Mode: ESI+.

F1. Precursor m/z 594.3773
(85.960,10);
(122.998,6);
(144.950,7);
(147.098,39);
(184.072,100) C5H15NO4P+;
(256.866,7);
(259.219,7);
(286.022,6);
(375.766,7);
(381.963,9);
(396.019,17);
(415.900,7);
(418.716,10);
(447.088,6);
(466.556,6);
(478.139,7);
(490.858,6);
(493.150,13)
Result: A weak lead: PC 21:1;O, C29H56NO9P, [M+H]+. Elutes at 1.8 min.

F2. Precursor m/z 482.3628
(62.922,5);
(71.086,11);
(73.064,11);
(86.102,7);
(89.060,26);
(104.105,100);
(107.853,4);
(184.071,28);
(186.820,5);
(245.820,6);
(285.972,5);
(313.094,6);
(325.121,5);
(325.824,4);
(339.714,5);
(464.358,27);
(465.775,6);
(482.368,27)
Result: No confident formula. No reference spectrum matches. Elutes at 1.8 min.

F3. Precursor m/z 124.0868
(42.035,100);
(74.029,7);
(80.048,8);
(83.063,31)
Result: Ion formula probably C6H10N3+. A better scan would help confirm this. Elutes at 1.8 min.

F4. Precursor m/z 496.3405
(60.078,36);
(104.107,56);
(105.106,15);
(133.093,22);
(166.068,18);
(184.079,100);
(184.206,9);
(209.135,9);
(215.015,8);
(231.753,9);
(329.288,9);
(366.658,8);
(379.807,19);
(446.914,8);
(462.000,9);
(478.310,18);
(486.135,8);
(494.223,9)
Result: Ion formula C24H51NO7P+; adduct and structure open. Much of the strong signal is not assigned to this ion. Elutes at 1.9 min.

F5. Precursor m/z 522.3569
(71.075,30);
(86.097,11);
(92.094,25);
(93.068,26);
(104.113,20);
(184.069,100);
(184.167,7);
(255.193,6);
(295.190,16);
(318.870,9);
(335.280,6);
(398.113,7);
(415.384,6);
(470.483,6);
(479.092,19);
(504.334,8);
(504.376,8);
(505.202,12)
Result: Ion formula C26H53NO7P+; adduct and structure open. Much of the strong signal is not assigned to this ion. Elutes at 1.9 min.

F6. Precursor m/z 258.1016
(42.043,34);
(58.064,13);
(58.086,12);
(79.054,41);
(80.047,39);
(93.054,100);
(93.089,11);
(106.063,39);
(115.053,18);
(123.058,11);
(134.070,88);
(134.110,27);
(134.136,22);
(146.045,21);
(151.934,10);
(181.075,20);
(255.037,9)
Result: No confident formula. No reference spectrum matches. Elutes at 2.2 min.

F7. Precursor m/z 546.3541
(71.090,3);
(86.097,16) C5H12N+;
(104.108,97);
(104.938,3);
(146.983,26) C4H4O4P+;
(161.095,4) C11H13O+;
(205.232,3);
(341.302,10);
(443.274,3);
(487.276,100) C23H45NaO7P+ (loss of C3H9N);
(487.446,3);
(487.541,4);
(546.350,21) C26H54NNaO7P+ (precursor)
Result: Ion formula C26H54NNaO7P+; adduct and structure open. Class: Glycerophospholipids. A better scan would help confirm this. Elutes at 2.3 min.

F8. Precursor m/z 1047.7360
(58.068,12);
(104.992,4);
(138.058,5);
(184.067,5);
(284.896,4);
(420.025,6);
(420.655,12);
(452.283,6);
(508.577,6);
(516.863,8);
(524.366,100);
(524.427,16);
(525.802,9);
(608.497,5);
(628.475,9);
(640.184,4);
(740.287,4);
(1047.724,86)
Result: Ion formula C52H109N2O14P2+; adduct and structure open. This ion alone may not settle the call. Much of the strong signal is not assigned to this ion. Elutes at 2.3 min.

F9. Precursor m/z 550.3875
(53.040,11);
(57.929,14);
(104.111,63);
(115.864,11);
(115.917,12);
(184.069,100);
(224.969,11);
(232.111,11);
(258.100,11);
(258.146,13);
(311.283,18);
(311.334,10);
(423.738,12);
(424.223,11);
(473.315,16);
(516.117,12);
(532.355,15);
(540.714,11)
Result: Ion formula C28H57NO7P+; adduct and structure open. Much of the strong signal is not assigned to this ion. Elutes at 2.4 min.

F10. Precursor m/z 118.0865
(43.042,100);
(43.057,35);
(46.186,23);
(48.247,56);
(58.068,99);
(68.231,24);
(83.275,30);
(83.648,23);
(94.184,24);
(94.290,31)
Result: Ion formula C5H12NO2+; adduct and structure open. A better scan would help confirm this. Much of the strong signal is not assigned to this ion. Elutes at 2.4 min.

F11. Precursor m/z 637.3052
(147.112,5);
(177.128,4);
(222.935,2);
(239.049,4);
(260.997,4);
(337.021,14);
(393.081,8);
(413.044,4);
(413.089,3);
(469.113,5);
(469.142,3);
(525.188,22);
(529.712,2);
(581.242,100) C29H43O8P2+ (loss of C4H8);
(582.204,2);
(582.970,4);
(583.773,2);
(637.306,30) C33H51O8P2+ (precursor)
Result: Ion formula probably C33H51O8P2+. This ion alone may not settle the call. Elutes at 2.6 min.

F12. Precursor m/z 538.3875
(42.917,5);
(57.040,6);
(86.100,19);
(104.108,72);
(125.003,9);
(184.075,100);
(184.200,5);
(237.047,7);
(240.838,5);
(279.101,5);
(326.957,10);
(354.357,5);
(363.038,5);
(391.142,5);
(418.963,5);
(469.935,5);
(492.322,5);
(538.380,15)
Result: Ion formula C27H57NO7P+; adduct and structure open. A better scan would help confirm this. Elutes at 2.6 min.

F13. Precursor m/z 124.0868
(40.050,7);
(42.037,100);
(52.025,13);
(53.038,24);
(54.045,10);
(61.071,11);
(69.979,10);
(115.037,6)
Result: Ion formula C6H10N3+; adduct and structure open. A better scan would help confirm this. Much of the strong signal is not assigned to this ion. Elutes at 2.6 min.

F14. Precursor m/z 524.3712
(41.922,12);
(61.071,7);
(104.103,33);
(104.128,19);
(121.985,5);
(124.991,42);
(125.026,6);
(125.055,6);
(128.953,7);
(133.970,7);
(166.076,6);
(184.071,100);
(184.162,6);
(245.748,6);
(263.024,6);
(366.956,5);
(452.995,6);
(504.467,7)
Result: Ion formula C26H55NO7P+; adduct and structure open. Much of the strong signal is not assigned to this ion. Elutes at 2.6 min.

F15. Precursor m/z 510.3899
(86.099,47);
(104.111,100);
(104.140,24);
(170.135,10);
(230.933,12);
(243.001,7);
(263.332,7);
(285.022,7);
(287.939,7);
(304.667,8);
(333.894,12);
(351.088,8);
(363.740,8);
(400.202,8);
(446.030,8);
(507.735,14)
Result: Ion formula probably C26H57NO6P+. A better scan would help confirm this. Much of the strong signal is not assigned to this ion. Elutes at 2.7 min.

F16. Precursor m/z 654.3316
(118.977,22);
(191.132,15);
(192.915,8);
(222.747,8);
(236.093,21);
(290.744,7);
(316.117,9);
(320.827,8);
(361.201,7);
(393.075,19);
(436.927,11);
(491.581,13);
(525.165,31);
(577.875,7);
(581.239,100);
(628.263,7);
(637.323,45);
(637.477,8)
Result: Ion formula probably C33H54NO8P2+. A better scan would help confirm this. Elutes at 2.7 min.

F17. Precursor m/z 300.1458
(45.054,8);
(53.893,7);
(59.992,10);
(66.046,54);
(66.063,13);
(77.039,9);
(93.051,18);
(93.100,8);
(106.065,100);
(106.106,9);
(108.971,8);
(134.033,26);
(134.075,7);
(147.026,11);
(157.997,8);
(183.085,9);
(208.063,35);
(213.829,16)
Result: No confident formula. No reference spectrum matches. Elutes at 2.7 min.

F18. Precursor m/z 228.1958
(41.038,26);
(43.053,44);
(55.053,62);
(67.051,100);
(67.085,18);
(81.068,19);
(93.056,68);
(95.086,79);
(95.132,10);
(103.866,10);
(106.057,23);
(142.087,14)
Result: Ion formula C13H26NO2+; adduct and structure open. Much of the strong signal is not assigned to this ion. Elutes at 2.9 min.

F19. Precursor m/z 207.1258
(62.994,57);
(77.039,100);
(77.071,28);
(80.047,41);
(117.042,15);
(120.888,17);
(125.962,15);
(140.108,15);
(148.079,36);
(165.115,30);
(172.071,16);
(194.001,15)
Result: Precursor loses C2H2O to 165.115. No confident formula. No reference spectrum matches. Elutes at 3.0 min.

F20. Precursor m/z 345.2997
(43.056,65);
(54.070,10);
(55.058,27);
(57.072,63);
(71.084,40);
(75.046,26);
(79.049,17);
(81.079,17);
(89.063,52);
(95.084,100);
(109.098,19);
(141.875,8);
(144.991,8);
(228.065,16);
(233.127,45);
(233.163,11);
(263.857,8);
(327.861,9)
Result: Ion formula probably C20H41O4+. Much of the strong signal is not assigned to this ion. Elutes at 3.0 min.

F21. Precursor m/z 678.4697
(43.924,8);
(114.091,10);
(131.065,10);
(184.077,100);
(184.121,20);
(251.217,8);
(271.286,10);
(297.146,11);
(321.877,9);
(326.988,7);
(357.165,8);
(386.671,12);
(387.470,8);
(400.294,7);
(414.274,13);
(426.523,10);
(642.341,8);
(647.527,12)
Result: Ion formula probably C35H69NO9P+. Elutes at 3.1 min.

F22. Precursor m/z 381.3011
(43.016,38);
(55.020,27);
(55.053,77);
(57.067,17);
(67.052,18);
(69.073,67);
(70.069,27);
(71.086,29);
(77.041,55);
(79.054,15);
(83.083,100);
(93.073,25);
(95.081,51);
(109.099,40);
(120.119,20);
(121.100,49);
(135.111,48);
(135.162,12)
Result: Ion formula probably C23H41O4+. Much of the strong signal is not assigned to this ion. Elutes at 3.1 min.

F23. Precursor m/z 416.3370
(43.018,61) C2H3O+;
(55.054,30) C4H7+;
(57.033,65) C3H5O+;
(57.069,20);
(67.056,28);
(69.069,95) C5H9+;
(81.073,14);
(95.086,16) C7H11+;
(97.097,16);
(107.085,31) C8H11+;
(109.097,38);
(117.054,100) C5H9O3+;
(121.097,27);
(149.129,30);
(223.040,21);
(265.256,14);
(339.288,33) C21H39O3+ (loss of C2H7NO2);
(381.293,23)
Result: Ion formula probably C23H46NO5+. Elutes at 3.1 min.

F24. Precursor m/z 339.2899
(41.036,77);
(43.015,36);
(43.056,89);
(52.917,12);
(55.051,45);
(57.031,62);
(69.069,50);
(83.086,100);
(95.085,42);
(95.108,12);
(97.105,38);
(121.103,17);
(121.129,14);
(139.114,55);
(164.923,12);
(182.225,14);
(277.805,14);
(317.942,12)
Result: Ion formula C21H39O3+; adduct and structure open. May be an in-source fragment. Much of the strong signal is not assigned to this ion. Elutes at 3.2 min.

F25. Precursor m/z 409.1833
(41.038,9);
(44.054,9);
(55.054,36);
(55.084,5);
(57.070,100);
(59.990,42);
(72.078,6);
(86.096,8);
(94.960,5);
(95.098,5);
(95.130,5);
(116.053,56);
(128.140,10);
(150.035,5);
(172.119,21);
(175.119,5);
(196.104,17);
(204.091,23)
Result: No confident formula. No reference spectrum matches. Elutes at 3.2 min.

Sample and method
Organism: Rattus norvegicus
Sample metadata: method: lipidomics CSH MS/MS positive; material: plasma; treatment: whole grain + resistant starch; group: pooled sample per diet group
Title: Metabolomics Workbench ST000343 - GNPS - Modification of metabolites by gut microbiota in response to diet
